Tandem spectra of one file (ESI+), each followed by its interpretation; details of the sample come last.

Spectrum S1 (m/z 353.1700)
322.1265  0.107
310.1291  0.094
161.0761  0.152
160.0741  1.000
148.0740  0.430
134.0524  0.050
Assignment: [M+H]+ of C17H24N2O6; a weak lead is CNCCc1c[nH]c2ccc(OC3OC(CO)C(O)C(O)C3O)cc12 or something close to it. Class: Organooxygen compounds. It comes off at 0.4 min.
Peak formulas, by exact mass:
- m/z 148.0740 C9H10NO+
- m/z 160.0741 C10H10NO+
- m/z 322.1265 C16H20NO6+ (CH5N lost)
Ranked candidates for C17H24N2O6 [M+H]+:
- CNCCc1c[nH]c2ccc(OC3OC(CO)C(O)C(O)C3O)cc12: 0.63
- CNCCc1c[nH]c2cc(OC3OC(CO)C(O)C(O)C3O)ccc12 (in silico): 0.03
- not listed: 0.34

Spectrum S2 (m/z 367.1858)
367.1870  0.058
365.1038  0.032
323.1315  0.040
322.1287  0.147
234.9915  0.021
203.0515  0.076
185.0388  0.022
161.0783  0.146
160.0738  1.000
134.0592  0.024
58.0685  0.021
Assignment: [M+H]+ of C18H26N2O6; a weak lead is CN(C)CCc1c[nH]c2ccc(OC3OC(CO)C(O)C(O)C3O)cc12 or something close to it. It comes off at 0.4 min.
Peak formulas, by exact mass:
- m/z 160.0738 C10H10NO+
- m/z 203.0515 C8H11O6+
- m/z 322.1287 C16H20NO6+ (C2H7N lost)
- m/z 367.1870 C18H27N2O6+ precursor
Ranked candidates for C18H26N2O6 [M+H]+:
- CN(C)CCc1c[nH]c2ccc(OC3OC(CO)C(O)C(O)C3O)cc12: 0.53
- CN(C)CCc1c[nH]c2cc(OC3OC(CO)C(O)C(O)C3O)ccc12: 0.18
- not listed: 0.29

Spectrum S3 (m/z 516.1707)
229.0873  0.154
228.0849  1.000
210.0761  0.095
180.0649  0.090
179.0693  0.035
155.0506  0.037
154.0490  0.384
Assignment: Tentative formulas, best first: C22H30NO13+ (94% of fragment height). It comes off at 0.7 min.

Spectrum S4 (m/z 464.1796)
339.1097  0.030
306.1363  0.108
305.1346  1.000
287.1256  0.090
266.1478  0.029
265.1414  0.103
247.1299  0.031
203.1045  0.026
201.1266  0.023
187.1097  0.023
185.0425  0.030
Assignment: Tentative formulas, best first: C25H26N3O6+ (100% of fragment height). It comes off at 1.6 min.

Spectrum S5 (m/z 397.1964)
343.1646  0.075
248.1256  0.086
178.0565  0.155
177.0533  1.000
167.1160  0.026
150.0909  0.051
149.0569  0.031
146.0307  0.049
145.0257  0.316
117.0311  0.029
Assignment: C19H29N2O7+; most likely C19H28N2O7 as [M+H]+. No structure assigned. It comes off at 2.3 min.
Peak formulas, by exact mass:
- m/z 145.0257 C9H5O2+
- m/z 150.0909 C9H12NO+
- m/z 177.0533 C10H9O3+
- m/z 248.1256 C14H18NO3+
- m/z 343.1646 C19H23N2O4+ (3 H2O lost)

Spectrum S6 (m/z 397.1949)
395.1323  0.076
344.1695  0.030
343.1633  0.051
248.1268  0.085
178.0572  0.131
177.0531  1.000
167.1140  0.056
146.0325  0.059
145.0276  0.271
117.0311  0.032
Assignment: C19H29N2O7+; most likely C19H28N2O7 as [M+H]+. No structure assigned. It comes off at 2.6 min.
Peak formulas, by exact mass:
- m/z 145.0276 C9H5O2+
- m/z 177.0531 C10H9O3+
- m/z 248.1268 C14H18NO3+
- m/z 343.1633 C19H23N2O4+ (3 H2O lost)

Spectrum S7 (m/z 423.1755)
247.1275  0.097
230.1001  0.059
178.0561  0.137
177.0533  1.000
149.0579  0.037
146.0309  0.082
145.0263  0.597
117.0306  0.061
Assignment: C20H27N2O8+; most likely C20H26N2O8 as [M+H]+. No structure assigned. It comes off at 3.1 min.
Peak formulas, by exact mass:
- m/z 145.0263 C9H5O2+
- m/z 177.0533 C10H9O3+
- m/z 230.1001 C10H16NO5+
- m/z 247.1275 C10H19N2O5+
Ranked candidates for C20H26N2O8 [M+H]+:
- COc1cc(C=CC(=O)NC(CCC(=O)NC(C(=O)O)C(C)C)C(=O)O)ccc1O (in silico): 0.14
- not listed: 0.86

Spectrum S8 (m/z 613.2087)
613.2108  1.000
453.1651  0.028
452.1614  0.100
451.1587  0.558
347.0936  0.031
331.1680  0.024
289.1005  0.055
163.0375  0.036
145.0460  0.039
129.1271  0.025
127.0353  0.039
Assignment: Tentative formulas, best first: C26H38NaO15+ (100% of fragment height). It comes off at 3.3 min.

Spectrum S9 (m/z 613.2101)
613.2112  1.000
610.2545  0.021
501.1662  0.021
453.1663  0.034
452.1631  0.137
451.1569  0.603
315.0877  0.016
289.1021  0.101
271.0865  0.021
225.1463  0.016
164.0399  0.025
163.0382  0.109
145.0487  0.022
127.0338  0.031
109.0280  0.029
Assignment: Mass differences fit C6H10O5 to 451.1569, C12H20O10 to 289.1021. It comes off at 3.4 min.

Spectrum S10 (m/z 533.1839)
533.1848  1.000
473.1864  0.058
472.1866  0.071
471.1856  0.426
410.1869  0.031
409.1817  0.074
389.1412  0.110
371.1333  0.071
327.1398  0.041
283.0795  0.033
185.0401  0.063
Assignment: C21H34NaO14+; most likely C21H34O14 as [M+Na]+. No structure assigned. It comes off at 3.5 min.

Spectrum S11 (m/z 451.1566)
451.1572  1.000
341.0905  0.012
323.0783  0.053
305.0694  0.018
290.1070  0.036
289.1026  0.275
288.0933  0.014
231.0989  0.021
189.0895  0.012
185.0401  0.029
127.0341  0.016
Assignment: C20H28NaO10+; most likely C20H28O10 as [M+Na]+. No structure assigned. It comes off at 3.5 min.
Peak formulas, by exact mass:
- m/z 127.0341 C4H8NaO3+
- m/z 185.0401 C6H10NaO5+
- m/z 189.0895 C12H13O2+
- m/z 289.1026 C14H18NaO5+
- m/z 451.1572 C20H28NaO10+ precursor

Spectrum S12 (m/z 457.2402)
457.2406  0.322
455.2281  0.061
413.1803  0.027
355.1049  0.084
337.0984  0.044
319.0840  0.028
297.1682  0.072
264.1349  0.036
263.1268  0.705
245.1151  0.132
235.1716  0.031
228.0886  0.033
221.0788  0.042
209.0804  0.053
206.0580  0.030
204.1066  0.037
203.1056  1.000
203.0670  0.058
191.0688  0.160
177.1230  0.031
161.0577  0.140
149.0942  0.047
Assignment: C21H38NaO9+; most likely C21H38O9 as [M+Na]+. No structure assigned. This scan alone may not settle the call. It comes off at 3.7 min.
Peak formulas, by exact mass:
- m/z 149.0942 C10H13O+
- m/z 161.0577 C10H9O2+
- m/z 191.0688 C11H11O3+
- m/z 203.1056 C13H15O2+
- m/z 209.0804 C11H13O4+
- m/z 221.0788 C12H13O4+
- m/z 297.1682 C16H25O5+
- m/z 457.2406 C21H38NaO9+ precursor

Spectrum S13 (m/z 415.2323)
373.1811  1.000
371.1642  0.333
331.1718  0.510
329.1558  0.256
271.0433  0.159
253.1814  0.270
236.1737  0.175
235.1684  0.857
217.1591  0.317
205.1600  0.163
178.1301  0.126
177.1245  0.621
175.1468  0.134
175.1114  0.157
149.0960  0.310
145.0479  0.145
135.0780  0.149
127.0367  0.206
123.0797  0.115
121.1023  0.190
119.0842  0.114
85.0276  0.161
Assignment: C21H35O8+; most likely C21H34O8 as [M+H]+. No structure assigned. It comes off at 3.7 min.
Peak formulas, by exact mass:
- m/z 85.0276 C4H5O2+
- m/z 119.0842 C9H11+
- m/z 123.0797 C8H11O+
- m/z 127.0367 C6H7O3+
- m/z 135.0780 C9H11O+
- m/z 145.0479 C6H9O4+
- m/z 149.0960 C10H13O+
- m/z 175.1114 C12H15O+
- m/z 175.1468 C13H19+
- m/z 177.1245 C12H17O+
- m/z 235.1684 C15H23O2+
- m/z 329.1558 C16H25O7+ (C5H10O lost)
- m/z 331.1718 C16H27O7+ (C5H8O lost)
- m/z 371.1642 C18H27O8+ (C3H8 lost)
- m/z 373.1811 C18H29O8+ (C3H6 lost)

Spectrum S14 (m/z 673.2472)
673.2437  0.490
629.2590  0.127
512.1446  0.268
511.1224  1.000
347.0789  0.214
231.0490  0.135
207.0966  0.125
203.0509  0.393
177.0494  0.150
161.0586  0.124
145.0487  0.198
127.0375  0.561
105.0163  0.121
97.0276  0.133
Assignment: C32H42NaO14+; most likely C32H42O14 as [M+Na]+. No structure assigned. This scan alone may not settle the call. It comes off at 3.8 min.
Peak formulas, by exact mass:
- m/z 97.0276 C5H5O2+
- m/z 105.0163 C3H5O4+
- m/z 127.0375 C6H7O3+
- m/z 145.0487 C6H9O4+
- m/z 161.0586 C10H9O2+
- m/z 177.0494 C8H10NaO3+
- m/z 203.0509 C6H12NaO6+
- m/z 207.0966 C10H16NaO3+
- m/z 231.0490 C9H11O7+
- m/z 673.2437 C32H42NaO14+ precursor
Ranked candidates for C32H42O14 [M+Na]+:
- CC1(C)OC2CC(=O)OCC23C1CC(=O)C1(C)C3CCC(C)(C(OC2OC(CO)C(O)C(O)C2O)c2ccoc2)C12OC2C(=O)O: 0.45
- Ichangin 4-glucoside, CC(C)(O)C1CC(=O)C2(C)C(CCC3(C)C(c4ccoc4)OC(=O)C4OC432)C12COC(=O)CC2OC1OC(CO)C(O)C(O)C1O: 0.04
- not listed: 0.51

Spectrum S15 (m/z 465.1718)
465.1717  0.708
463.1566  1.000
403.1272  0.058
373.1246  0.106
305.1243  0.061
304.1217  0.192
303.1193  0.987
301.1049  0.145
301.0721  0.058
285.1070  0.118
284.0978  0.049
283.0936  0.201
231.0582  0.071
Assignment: C21H30NaO10+; most likely C21H30O10 as [M+Na]+. No structure assigned. This scan alone may not settle the call. It comes off at 4.2 min.
Peak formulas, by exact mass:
- m/z 283.0936 C15H16NaO4+
- m/z 285.1070 C15H18NaO4+
- m/z 301.1049 C15H18NaO5+
- m/z 465.1717 C21H30NaO10+ precursor

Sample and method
Source given for the study: food metagenome
Instrument: maXis
Preparation in this study: Standard ethanol extraction of food; C18 reversed-phase UHPLC, Bruker maXis Impact QTOF, positive polarity LC-MS/MS.
Extract: ethanol
Method: C18 UHPLC, positive mode, maXis Impact
Material: Grapefruit_peel
Title: GFOP - Food - plate26 fruit/veg mixed
